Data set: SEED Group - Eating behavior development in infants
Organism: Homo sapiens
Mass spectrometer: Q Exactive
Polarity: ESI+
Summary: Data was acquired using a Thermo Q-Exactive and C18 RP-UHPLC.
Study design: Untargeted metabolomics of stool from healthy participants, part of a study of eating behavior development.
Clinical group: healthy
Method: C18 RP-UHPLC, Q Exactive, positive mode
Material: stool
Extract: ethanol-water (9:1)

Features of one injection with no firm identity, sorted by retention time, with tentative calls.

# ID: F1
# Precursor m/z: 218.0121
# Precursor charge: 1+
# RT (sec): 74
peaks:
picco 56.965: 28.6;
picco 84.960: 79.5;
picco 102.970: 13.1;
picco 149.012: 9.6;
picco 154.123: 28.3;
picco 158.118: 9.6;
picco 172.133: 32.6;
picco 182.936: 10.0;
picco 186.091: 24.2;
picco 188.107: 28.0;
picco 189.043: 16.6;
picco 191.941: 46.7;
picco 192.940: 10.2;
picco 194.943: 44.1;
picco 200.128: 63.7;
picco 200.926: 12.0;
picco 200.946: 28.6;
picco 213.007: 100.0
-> Reads as metal adduct ion. This scan alone may not settle the call. Confidence 0.79.

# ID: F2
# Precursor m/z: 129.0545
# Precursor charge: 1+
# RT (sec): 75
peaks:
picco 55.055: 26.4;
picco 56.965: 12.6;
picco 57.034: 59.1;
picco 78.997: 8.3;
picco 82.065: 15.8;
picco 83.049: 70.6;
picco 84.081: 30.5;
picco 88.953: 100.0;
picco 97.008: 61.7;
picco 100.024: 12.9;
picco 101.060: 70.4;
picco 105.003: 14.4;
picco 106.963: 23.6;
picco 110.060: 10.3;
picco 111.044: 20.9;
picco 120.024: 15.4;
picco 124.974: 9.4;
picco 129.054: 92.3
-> Mass differences fit H2O to 111.044, CO to 101.060, CH2O2 to 83.049, C2H2O3 to 55.055. By mass alone: 111.044 C6H7O2+, 101.060 C5H9O2+, 83.049 C5H7O+, 57.034 C3H5O+, 55.055 C4H7+. Formula: undetermined. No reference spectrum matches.

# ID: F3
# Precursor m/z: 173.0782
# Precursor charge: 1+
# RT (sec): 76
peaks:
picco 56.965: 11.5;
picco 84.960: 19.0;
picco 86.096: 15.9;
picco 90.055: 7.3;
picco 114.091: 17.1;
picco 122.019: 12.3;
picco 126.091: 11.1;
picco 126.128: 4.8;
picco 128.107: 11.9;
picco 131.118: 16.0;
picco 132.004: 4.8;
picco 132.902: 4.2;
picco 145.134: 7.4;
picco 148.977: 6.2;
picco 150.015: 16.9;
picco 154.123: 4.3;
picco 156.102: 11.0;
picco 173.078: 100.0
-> Formula: undetermined. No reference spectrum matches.
